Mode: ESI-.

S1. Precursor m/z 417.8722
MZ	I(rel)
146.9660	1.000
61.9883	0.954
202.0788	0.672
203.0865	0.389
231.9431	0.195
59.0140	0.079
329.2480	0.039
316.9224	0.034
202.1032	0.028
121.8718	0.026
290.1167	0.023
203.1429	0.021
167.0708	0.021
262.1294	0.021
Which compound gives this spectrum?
Reads as salt cluster ion (N5O15Na3K-). Estimated probability 0.72. RT 1.5 min. CE 33.

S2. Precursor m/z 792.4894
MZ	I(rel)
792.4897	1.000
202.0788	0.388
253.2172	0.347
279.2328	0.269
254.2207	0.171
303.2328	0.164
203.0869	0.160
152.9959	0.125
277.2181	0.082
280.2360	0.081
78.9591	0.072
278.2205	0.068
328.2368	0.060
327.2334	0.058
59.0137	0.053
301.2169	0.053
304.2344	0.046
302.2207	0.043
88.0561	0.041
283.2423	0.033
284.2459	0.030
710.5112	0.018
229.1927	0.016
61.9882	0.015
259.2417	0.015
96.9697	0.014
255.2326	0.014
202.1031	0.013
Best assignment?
Best ion formula, uncertain: C44H72O10P-. RT 1.4 min. CE 33.

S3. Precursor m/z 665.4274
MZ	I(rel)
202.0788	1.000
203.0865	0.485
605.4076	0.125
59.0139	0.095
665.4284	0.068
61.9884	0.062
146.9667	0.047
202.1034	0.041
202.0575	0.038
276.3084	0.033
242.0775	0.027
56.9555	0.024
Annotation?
Precursor loses C2H4O2 to 605.4076. Low-mass fragments fit 59.0139 C2H3O2-. No formula scored well. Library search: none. RT 1.4 min. CE 33.

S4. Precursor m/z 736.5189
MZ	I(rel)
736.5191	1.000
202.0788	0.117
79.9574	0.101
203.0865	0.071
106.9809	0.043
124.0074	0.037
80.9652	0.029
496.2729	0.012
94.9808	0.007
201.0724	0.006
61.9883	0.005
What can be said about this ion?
Candidate ion formulas, none certain: C42H74NO7S- (96% of fragment height). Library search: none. RT 1.4 min. CE 33.

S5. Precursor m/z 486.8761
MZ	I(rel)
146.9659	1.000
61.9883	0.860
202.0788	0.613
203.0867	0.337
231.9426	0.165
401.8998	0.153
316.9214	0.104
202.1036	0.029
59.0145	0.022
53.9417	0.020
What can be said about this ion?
Reads as inorganic or metal-containing ion. Estimated probability 0.80. RT 1.5 min. CE 33.

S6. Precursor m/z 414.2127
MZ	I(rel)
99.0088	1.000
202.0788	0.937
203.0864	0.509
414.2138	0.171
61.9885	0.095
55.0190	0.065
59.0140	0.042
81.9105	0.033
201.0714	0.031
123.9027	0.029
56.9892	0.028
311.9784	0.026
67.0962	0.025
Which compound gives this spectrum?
Candidate ion formulas, none certain: C20H32NO8- (81% of fragment height). Under C20H32NO8-: fragment formulas: 99.0088 C4H3O3-, 59.0140 C2H3O2-, 55.0190 C3H3O-. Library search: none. RT 1.8 min. CE 33.

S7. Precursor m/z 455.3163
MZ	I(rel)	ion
202.0788	1.000
455.3181	0.883	precursor
203.0865	0.495
61.9885	0.065
59.0139	0.058	C2H3O2-
249.0874	0.038
194.9369	0.030
353.3622	0.025
353.0432	0.025
Identity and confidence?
Best ion formula, uncertain: C29H43O4-. Another ion of the same compound would help confirm this. Estimated probability 0.69. RT 1.8 min. CE 33.

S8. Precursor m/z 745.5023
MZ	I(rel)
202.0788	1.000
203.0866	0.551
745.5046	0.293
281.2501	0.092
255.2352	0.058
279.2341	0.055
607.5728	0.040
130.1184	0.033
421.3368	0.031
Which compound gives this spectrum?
Best ion formula, uncertain: C40H74O10P-. Estimated probability 0.63. RT 2.3 min. CE 33.

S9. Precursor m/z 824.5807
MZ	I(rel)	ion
202.0788	1.000
203.0861	0.663
303.2328	0.641	C20H31O2-
750.5436	0.525	C43H77NO7P- loss of C3H6O2
824.5767	0.313	precursor
59.0139	0.167	C2H3O2-
78.9592	0.115	O3P-
464.3191	0.105
61.9887	0.060
201.0727	0.040
58.0504	0.037
61.0357	0.037
784.0768	0.034
202.0581	0.029
Identity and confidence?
Likely the lipid PC O-36:5 (C44H80NO7P, [M+CH3COO]-). Estimated probability 0.71. RT 2.3 min. CE 33.

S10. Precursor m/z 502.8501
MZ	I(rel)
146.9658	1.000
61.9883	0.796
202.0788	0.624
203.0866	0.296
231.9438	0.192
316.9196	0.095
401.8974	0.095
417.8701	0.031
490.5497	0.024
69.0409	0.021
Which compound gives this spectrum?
Reads as salt cluster ion (N6O18Na4K-). Estimated probability 0.56. RT 1.5 min. CE 33.

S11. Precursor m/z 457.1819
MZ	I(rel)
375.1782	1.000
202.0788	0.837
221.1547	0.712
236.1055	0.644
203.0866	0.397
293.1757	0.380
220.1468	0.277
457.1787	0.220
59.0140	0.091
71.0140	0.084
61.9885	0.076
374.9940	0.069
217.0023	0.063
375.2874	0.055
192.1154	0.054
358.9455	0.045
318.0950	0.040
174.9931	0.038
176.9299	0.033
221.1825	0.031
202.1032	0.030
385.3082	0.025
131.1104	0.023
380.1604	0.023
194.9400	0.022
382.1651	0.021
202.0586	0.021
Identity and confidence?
Low-mass fragments fit 71.0140 C3H3O2-, 59.0140 C2H3O2-. Candidate ion formulas, none certain: C20H29N2O10- (80% of fragment height). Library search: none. RT 1.4 min. CE 33.

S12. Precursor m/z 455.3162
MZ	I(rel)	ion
202.0788	1.000
455.3181	0.836	precursor
203.0863	0.502
61.9885	0.064
59.0139	0.054	C2H3O2-
97.0659	0.040
202.0544	0.034
327.8217	0.034
192.9607	0.032
115.9781	0.030
117.9244	0.030
139.1169	0.029
323.7616	0.027
Which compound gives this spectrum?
Best ion formula, uncertain: C29H43O4-. Another ion of the same compound would help confirm this. Estimated probability 0.69. RT 2.3 min. CE 33.

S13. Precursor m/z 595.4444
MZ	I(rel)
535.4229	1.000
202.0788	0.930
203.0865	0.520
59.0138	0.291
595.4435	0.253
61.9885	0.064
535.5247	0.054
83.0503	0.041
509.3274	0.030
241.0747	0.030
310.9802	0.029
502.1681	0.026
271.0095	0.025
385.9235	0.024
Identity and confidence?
Precursor loses C2H4O2 to 535.4229. Low-mass fragments fit 59.0138 C2H3O2-. Candidate ion formulas, none certain: C30H64N2O7P- (79% of fragment height). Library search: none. RT 1.4 min. CE 33.

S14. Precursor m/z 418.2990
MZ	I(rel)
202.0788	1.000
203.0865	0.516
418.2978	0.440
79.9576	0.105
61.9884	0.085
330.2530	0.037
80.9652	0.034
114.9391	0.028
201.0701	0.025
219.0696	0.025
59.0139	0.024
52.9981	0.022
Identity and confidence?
Candidate ion formulas, none certain: C22H44NO4S- (81% of fragment height). Top candidate: [M-H]- of C22H45NO4S. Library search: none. RT 1.4 min. CE 33.

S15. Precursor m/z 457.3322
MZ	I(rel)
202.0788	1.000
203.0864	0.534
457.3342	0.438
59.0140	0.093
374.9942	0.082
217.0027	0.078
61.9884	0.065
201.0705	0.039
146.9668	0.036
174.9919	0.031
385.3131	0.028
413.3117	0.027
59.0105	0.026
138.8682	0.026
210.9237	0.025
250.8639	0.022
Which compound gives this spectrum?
Low-mass fragments fit 59.0140 C2H3O2-. Candidate ion formulas, none certain: C29H45O4- (51% of fragment height). Top candidate: [M-H]- of C29H46O4. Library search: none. RT 2.0 min. CE 33.

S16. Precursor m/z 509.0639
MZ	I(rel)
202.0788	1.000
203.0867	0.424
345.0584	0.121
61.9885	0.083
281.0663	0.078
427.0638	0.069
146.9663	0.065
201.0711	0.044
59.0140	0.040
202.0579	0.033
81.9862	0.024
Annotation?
Reads as copper adduct ion (CuC18H26N2O9S-). Estimated probability 0.52. RT 1.5 min. CE 33.

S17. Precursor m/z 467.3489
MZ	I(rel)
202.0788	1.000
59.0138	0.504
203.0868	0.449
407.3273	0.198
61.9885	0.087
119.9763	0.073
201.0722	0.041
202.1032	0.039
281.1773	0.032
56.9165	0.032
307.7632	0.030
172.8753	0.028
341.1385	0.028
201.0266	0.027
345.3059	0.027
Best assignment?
Precursor loses C2H4O2 to 407.3273. Low-mass fragments fit 59.0138 C2H3O2-. No formula scored well. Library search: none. RT 2.1 min. CE 33.

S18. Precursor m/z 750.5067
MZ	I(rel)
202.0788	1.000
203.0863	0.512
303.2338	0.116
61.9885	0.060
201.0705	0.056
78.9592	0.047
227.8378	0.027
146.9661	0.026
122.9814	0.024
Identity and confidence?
Candidate ion formulas, none certain: C42H73NO8P- (90% of fragment height). Top candidate: [M-H]- of C42H74NO8P. Under C42H73NO8P-: fragments: 303.2338 C20H31O2-, 78.9592 O3P-. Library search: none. RT 1.4 min. CE 33.

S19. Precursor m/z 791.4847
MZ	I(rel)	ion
791.4873	1.000	precursor
253.2173	0.533	C16H29O2-
202.0788	0.301
279.2329	0.197	C18H31O2-
203.0863	0.156
277.2176	0.154	C18H29O2-
327.2334	0.135	C22H31O2-
303.2328	0.107	C20H31O2-
152.9961	0.092
301.2178	0.075	C20H29O2-
283.2411	0.065
87.9447	0.045
78.9593	0.045	O3P-
59.0138	0.028	C2H3O2-
257.2278	0.025	C19H29-
259.2426	0.013
Best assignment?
Best ion formula, uncertain: C42H73NaO10P-. RT 1.4 min. CE 33.

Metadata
Instrument: Thermo Orbitrap Exploris 120
Run type: pooled QC
Sample metadata: material: Colon; chromatography: HILIC; ACQUITY UPLC BEH Amide (150 x 2.1 mm, 1.7 μm)
Study: The colon tissues from TIGARf/f mice,DSS-induced TIGARf/f mice,TIGARf/fVil1-Cre mice and DSS-induced TIGARf/fVil1-Cre mice
